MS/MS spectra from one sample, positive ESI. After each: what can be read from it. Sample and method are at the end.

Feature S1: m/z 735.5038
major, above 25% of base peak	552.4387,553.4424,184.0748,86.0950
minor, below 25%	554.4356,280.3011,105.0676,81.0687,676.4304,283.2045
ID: Tentatively the lipid SM 34:4;O3 (C39H73N2O7P, [M+Na]+). This scan alone may not settle the call. Estimated probability 0.71. Eluted at 461 s.
Fragment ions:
  184.0748: C12H10NO+
  280.3011: C19H38N+
  676.4304: C36H64NNaO7P+ (C3H9N lost)

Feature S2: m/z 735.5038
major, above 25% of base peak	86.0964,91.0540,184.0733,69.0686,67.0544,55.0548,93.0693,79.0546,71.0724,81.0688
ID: C39H73N2NaO7P+; most likely C39H73N2O7P as [M+Na]+. No structure assigned. Class: Sphingolipids. This scan alone may not settle the call. Estimated probability 0.85. Eluted at 461 s.
Fragment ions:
  55.0548: C4H7+
  67.0544: C5H7+
  79.0546: C6H7+
  81.0688: C6H9+
  86.0964: C5H12N+
  91.0540: C7H7+
  93.0693: C7H9+

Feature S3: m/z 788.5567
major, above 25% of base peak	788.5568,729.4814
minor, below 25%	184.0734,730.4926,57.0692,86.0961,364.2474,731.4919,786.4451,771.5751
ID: Ion formula probably C44H80NNaO7P+. Class: Glycerophospholipids. Estimated probability 0.58. Eluted at 462 s.
Fragment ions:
  57.0692: C4H9+
  86.0961: C5H12N+
  729.4814: C41H71NaO7P+ (C3H9N lost)
  730.4926: C41H72NaO7P+•
  788.5568: precursor

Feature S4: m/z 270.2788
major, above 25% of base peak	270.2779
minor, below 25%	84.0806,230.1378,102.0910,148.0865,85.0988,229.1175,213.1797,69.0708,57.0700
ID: Ion formula probably C17H36NO+. Eluted at 463 s.

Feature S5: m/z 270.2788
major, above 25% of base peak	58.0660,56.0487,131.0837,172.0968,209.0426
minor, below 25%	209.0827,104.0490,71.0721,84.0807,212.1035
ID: C17H36NO+; most likely C17H35NO as [M+H]+. No structure assigned. This scan alone may not settle the call. Estimated probability 0.91. Eluted at 463 s.
Fragment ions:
  56.0487: C3H6N+
  58.0660: C3H8N+
  84.0807: C5H10N+ (C12H26O lost)
Chance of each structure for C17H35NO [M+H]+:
  26% 4-tridecylmorpholine, CCCCCCCCCCCCCN1CCOCC1
  74% something else

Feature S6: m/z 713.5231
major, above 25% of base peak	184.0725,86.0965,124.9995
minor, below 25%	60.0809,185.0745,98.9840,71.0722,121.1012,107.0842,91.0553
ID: Probably SM 34:4;O3, C39H73N2O7P, as [M+H]+. This ion alone may not settle the call. Estimated probability 0.81. Eluted at 463 s.
Fragment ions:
  60.0809: C3H10N+
  86.0965: C5H12N+
  98.9840: H4O4P+
  121.1012: C9H13+
  124.9995: C2H6O4P+
  184.0725: C5H15NO4P+

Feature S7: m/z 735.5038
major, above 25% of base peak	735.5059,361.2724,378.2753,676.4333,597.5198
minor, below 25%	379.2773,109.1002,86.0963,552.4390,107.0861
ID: Tentatively the lipid SM 34:4;O3 (C39H73N2O7P, [M+Na]+). This scan alone may not settle the call. Estimated probability 0.69. Eluted at 464 s.
Fragment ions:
  86.0963: C5H12N+
  107.0861: C8H11+
  109.1002: C8H13+
  676.4333: C36H64NNaO7P+ (C3H9N lost)
  735.5059: precursor

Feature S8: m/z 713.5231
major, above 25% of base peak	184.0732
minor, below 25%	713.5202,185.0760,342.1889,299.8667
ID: Tentatively the lipid SM 34:3;O4 (C39H75N2O8P, [M+H-H2O]+). Estimated probability 0.69. Eluted at 464 s.
Fragment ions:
  184.0732: C5H15NO4P+
  713.5202: precursor

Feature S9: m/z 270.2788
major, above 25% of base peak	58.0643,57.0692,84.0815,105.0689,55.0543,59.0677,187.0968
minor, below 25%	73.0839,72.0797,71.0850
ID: C17H36NO+; most likely C17H35NO as [M+H]+. No structure assigned. Estimated probability 0.84. Eluted at 465 s.
Fragment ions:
  55.0543: C4H7+
  57.0692: C4H9+
  58.0643: C3H8N+
  71.0850: C5H11+ (C12H25NO lost)
  84.0815: C5H10N+ (C12H26O lost)

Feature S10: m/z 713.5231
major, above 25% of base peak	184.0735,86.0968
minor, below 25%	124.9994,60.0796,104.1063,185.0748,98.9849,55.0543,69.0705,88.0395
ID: Probably SM 34:4;O3, C39H73N2O7P, as [M+H]+. This ion alone may not settle the call. Estimated probability 0.79. Eluted at 466 s.
Fragment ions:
  55.0543: C4H7+
  69.0705: C5H9+
  86.0968: C5H12N+
  88.0395: C3H6NO2+
  98.9849: H4O4P+
  104.1063: C5H14NO+
  124.9994: C2H6O4P+
  184.0735: C5H15NO4P+

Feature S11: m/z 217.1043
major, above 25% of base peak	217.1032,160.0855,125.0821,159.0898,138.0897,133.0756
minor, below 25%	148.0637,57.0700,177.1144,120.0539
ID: Fragments with one fitting formula: 133.0756 C8H9N2+, 57.0700 C4H9+. Eluted at 467 s.

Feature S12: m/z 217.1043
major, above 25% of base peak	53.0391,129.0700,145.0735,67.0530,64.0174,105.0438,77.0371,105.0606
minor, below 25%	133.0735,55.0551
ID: Fragments with one fitting formula: 129.0700 C10H9+, 105.0438 C6H5N2+, 64.0174 C4H2N+, 55.0551 C4H7+, 53.0391 C4H5+. Eluted at 467 s.

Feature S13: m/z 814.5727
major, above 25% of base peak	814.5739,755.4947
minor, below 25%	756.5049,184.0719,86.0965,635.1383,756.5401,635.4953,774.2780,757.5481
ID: Tentatively the lipid PC O-38:6 (C46H82NO7P, [M+Na]+). Estimated probability 0.70. Eluted at 467 s.
Fragment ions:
  86.0965: C5H12N+
  184.0719: C9H12O4+•
  755.4947: C43H73NaO7P+ (C3H9N lost)
  756.5049: C43H74NaO7P+•
  756.5401: C44H78NaO6P+•
  757.5481: C44H79NaO6P+ (C2H3NO lost)
  814.5739: precursor

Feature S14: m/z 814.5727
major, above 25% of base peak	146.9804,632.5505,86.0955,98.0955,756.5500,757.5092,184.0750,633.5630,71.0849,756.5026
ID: Ion formula probably C46H82NNaO7P+. Class: Glycerophospholipids. This ion alone may not settle the call. Estimated probability 0.84. Eluted at 467 s.
Fragment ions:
  71.0849: C5H11+
  86.0955: C5H12N+
  98.0955: C6H12N+
  184.0750: C12H10NO+
  756.5026: C43H74NaO7P+•

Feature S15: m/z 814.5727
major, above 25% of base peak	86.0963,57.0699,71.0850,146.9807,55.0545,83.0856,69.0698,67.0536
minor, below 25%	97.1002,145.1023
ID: Probably PC O-38:6, C46H82NO7P, as [M+Na]+. This ion alone may not settle the call. Estimated probability 0.79. Eluted at 467 s.
Fragment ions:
  55.0545: C4H7+
  57.0699: C4H9+
  67.0536: C5H7+
  69.0698: C5H9+
  71.0850: C5H11+
  83.0856: C6H11+
  86.0963: C5H12N+
  97.1002: C7H13+
  146.9807: C2H5NaO4P+

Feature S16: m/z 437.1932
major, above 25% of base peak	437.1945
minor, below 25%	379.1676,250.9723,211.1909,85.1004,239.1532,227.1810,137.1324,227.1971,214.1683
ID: Ion formula probably C24H30NaO6+. This scan alone may not settle the call. Eluted at 467 s.

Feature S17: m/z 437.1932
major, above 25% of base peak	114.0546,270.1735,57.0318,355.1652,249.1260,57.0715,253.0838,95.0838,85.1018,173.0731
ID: Ion formula probably C24H30NaO6+. This scan alone may not settle the call. Eluted at 467 s.

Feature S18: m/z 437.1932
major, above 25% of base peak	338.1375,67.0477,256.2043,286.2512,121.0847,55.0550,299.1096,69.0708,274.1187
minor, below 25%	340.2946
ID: Ion formula probably C24H30NaO6+. This scan alone may not settle the call. Some main peaks are unassigned, so the spectrum may be mixed. Eluted at 467 s.

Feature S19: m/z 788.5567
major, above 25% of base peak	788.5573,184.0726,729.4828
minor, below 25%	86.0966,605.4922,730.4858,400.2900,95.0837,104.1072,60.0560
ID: Ion formula probably C44H80NNaO7P+. Class: Glycerophospholipids. Estimated probability 0.58. Eluted at 468 s.
Fragment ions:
  86.0966: C5H12N+
  104.1072: C5H14NO+
  729.4828: C41H71NaO7P+ (C3H9N lost)
  788.5573: precursor

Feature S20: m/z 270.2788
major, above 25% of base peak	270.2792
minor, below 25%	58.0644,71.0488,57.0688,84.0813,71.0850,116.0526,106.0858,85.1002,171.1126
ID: C17H36NO+; most likely C17H35NO as [M+H]+. No structure assigned. Eluted at 468 s.

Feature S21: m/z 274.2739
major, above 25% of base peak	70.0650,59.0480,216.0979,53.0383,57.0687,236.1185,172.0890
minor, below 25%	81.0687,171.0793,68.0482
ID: Ion formula probably C16H36NO2+. Eluted at 469 s.

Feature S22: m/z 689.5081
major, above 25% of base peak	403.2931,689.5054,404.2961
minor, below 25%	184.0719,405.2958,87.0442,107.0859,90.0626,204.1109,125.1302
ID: Fragments with one fitting formula: 107.0859 C8H11+, 87.0442 C4H7O2+. Eluted at 469 s.

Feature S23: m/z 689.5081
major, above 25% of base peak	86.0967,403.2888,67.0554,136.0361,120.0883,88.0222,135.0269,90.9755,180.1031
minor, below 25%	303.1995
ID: Fragments with one fitting formula: 86.0967 C5H12N+. Commonly read as 86.0967 (leucine or isoleucine immonium), though other structures fit. Eluted at 469 s.

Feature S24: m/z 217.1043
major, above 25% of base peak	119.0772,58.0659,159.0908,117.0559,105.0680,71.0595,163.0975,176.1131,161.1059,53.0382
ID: Fragments with one fitting formula: 71.0595 C3H7N2+, 53.0382 C4H5+. Eluted at 470 s.

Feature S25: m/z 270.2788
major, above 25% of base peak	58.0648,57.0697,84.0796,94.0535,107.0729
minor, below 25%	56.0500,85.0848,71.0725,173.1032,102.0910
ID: C17H36NO+; most likely C17H35NO as [M+H]+. No structure assigned. Estimated probability 0.72. Eluted at 471 s.
Fragment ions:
  56.0500: C3H6N+
  57.0697: C4H9+
  58.0648: C3H8N+
  102.0910: C5H12NO+ (C12H24 lost)

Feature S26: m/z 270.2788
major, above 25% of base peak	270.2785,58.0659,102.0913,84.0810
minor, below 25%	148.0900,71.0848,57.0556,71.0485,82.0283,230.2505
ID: C17H36NO+; most likely C17H36NO as [M]+. No structure assigned. Estimated probability 0.82. Eluted at 472 s.
Fragment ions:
  58.0659: C3H8N+
  71.0485: C4H7O+ (C13H29N lost)
  71.0848: C5H11+ (C12H25NO lost)
  84.0810: C5H10N+ (C12H26O lost)
  102.0913: C5H12NO+ (C12H24 lost)
  270.2785: precursor
Chance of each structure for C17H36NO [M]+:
  26% dodecyl-[(E)-3-hydroxyprop-1-enyl]-dimethylazanium, CCCCCCCCCCCC[N+](C)(C)C=CCO
  10% dodecyl-dimethyl-(oxiran-2-ylmethyl)azanium, CCCCCCCCCCCC[N+](C)(C)CC1CO1
  4% dodecyl-dimethyl-(2-oxopropyl)azanium, CCCCCCCCCCCC[N+](C)(C)CC(C)=O
  60% something else

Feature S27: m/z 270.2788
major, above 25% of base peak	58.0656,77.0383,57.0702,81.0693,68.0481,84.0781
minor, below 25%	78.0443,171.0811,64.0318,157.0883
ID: Ion formula probably C17H36NO+. Eluted at 472 s.

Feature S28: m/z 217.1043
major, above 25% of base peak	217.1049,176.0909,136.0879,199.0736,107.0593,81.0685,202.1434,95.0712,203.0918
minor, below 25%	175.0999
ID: Unassigned. Eluted at 472 s.

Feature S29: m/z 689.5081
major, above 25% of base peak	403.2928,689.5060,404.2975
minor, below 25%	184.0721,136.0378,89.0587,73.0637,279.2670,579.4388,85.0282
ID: Fragments with one fitting formula: 89.0587 C4H9O2+, 85.0282 C4H5O2+. Eluted at 473 s.

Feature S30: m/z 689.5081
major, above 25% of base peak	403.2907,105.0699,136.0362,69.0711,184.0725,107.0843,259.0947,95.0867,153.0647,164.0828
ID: Fragments with one fitting formula: 105.0699 C8H9+. Eluted at 473 s.

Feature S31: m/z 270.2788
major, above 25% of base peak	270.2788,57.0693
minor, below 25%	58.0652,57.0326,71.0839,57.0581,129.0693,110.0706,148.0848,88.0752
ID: C17H36NO+; most likely C17H35NO as [M+H]+. No structure assigned. Eluted at 473 s.

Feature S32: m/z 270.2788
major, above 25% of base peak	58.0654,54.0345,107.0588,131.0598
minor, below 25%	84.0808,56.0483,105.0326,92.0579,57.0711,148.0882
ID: Ion formula probably C17H36NO+. Estimated probability 0.73. Eluted at 473 s.
Fragment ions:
  54.0345: C3H4N+
  58.0654: C3H8N+
  84.0808: C5H10N+ (C12H26O lost)

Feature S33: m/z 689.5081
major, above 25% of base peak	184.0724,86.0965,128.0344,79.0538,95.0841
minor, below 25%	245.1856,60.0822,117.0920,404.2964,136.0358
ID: Fragments with one fitting formula: 128.0344 C5H6NO3+, 86.0965 C5H12N+, 79.0538 C6H7+. Eluted at 474 s.

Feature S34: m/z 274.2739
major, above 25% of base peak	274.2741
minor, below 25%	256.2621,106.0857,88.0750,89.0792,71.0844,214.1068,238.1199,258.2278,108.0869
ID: Composition C16H36NO2+; not identified further. Eluted at 474 s.

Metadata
Species: Tunicata
Acquired on: 6545 Q-TOF LC/MS
Study design: Tunicates (mainly Didemnum and Lissoclinum) were collected in 2018 and extracted for LC-MS/MS natural product profiling. The runs are specimen extracts, fractions and blanks.
Preparation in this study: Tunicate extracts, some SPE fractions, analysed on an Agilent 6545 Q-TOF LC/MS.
Method: Agilent 6545 Q-TOF LC/MS
Material: tunicate
Data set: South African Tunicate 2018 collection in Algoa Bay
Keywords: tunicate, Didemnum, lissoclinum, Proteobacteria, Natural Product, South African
